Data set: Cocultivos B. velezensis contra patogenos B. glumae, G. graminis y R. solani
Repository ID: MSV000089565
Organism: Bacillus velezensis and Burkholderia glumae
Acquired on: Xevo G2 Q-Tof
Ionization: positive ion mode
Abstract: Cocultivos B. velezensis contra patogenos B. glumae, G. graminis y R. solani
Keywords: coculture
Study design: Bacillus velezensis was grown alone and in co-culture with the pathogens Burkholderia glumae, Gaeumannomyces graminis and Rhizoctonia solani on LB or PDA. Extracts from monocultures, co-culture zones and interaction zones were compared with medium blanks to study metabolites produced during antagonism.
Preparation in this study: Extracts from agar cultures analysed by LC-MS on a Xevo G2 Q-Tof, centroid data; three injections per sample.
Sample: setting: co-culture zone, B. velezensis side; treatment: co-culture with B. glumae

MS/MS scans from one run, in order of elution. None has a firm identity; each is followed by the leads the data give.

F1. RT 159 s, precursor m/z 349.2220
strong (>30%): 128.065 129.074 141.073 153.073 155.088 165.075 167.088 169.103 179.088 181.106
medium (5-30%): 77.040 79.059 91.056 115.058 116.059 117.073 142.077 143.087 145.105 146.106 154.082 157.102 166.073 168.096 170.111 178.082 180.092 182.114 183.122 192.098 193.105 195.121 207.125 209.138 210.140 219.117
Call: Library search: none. Formula: undetermined. By mass alone: 157.102 C12H13+, 143.087 C11H11+.

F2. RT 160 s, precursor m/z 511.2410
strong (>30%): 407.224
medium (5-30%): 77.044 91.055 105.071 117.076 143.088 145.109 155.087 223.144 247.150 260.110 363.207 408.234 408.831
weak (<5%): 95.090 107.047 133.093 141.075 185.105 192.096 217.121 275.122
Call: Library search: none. Formula: undetermined. By mass alone: 155.087 C12H11+, 145.109 C5H13N4O+, 105.071 C8H9+, 91.055 C7H7+.

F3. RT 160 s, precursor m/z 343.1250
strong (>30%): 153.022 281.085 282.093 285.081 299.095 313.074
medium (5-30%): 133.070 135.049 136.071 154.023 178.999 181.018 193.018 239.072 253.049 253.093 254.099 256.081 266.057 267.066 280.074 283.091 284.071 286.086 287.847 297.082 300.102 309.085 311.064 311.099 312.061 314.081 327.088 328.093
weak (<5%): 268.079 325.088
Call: Reads as metal adduct ion.

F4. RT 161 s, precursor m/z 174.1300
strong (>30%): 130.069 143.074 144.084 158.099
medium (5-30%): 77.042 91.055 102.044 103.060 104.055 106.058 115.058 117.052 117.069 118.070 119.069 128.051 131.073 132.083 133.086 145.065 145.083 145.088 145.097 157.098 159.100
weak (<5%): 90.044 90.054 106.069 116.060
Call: Ion formula probably C12H16N+. A better scan would help confirm this. Some main peaks are unassigned, so the spectrum may be mixed.

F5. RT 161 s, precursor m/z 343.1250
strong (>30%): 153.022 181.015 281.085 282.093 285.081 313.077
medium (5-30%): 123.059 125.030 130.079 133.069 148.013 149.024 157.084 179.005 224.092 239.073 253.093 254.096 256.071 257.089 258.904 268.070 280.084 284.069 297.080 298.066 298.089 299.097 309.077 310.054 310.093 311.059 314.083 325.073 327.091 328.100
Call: Reads as metal adduct ion.

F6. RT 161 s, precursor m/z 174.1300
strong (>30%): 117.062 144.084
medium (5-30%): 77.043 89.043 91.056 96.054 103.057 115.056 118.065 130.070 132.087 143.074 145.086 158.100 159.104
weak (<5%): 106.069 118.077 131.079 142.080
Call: Ion formula probably C12H16N+. A better scan would help confirm this. Some main peaks are unassigned, so the spectrum may be mixed.

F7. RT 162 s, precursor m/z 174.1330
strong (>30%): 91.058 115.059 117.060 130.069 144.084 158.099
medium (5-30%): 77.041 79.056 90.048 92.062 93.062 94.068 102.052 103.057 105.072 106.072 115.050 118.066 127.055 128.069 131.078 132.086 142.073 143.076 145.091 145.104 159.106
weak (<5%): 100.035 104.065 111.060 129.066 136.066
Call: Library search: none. Formula: undetermined. Neutral losses: C3H6 to 132.086, C3H9N to 115.059.

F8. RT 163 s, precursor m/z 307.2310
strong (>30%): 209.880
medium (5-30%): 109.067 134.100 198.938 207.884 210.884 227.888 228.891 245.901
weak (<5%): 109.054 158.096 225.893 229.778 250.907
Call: Ion formula probably C19H31O3+. This spectrum alone may not be enough to confirm it. Some main peaks are unassigned, so the spectrum may be mixed.

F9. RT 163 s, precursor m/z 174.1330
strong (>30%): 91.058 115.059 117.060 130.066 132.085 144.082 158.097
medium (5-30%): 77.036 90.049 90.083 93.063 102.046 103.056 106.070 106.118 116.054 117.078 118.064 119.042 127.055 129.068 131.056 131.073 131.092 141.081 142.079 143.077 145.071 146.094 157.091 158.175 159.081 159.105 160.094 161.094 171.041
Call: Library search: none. Formula: undetermined. Neutral losses: C3H6 to 132.085, C3H9N to 115.059, C5H8 to 106.070.

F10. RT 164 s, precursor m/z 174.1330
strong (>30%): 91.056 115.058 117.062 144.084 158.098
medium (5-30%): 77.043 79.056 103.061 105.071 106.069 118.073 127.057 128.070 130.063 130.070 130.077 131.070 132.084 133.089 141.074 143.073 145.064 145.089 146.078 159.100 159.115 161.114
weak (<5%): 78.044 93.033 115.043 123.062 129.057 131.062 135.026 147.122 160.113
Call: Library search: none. Formula: undetermined. Neutral losses: C3H9N to 115.058, C5H8 to 106.069.

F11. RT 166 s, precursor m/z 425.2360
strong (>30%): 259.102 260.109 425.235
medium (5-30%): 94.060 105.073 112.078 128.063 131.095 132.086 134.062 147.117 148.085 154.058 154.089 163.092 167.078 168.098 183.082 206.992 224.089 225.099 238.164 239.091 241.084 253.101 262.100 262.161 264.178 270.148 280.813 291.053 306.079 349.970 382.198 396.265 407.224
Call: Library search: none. Formula: undetermined. Neutral losses: H2O to 407.224. By mass alone: 147.117 C11H15+.

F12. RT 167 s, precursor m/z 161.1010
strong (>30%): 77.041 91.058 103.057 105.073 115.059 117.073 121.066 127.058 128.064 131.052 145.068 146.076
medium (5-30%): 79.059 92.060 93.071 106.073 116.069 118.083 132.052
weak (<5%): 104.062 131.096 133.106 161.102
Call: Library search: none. Formula: undetermined. Neutral losses: C2H6O to 115.059.

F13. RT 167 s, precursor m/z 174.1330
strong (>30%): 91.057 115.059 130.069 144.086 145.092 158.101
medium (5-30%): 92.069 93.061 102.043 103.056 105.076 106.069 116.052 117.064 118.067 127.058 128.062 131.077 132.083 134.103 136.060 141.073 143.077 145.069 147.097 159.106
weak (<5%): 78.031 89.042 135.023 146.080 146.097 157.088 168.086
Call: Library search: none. Ranked ion formulas (unconfirmed): C9H20NS+ (57% of fragment height). Neutral losses: C3H9N to 115.059, C5H8 to 106.069.

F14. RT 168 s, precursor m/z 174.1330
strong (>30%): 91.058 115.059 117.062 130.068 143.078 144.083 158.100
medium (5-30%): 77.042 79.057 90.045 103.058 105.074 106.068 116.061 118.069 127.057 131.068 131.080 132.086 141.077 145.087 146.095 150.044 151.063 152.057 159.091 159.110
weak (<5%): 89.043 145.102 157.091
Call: Ion formula probably C9H20NS+. This spectrum alone may not be enough to confirm it.

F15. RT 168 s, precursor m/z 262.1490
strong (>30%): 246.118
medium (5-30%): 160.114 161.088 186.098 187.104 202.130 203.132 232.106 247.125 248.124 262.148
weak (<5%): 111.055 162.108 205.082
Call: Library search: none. Ranked ion formulas (unconfirmed): C12H24NO3S+ (42% of fragment height). If right, neutral C12H23NO3S, [M+H]+. If C12H24NO3S+: fragments: 246.118 C11H20NO3S+, 160.114 C11H14N+.
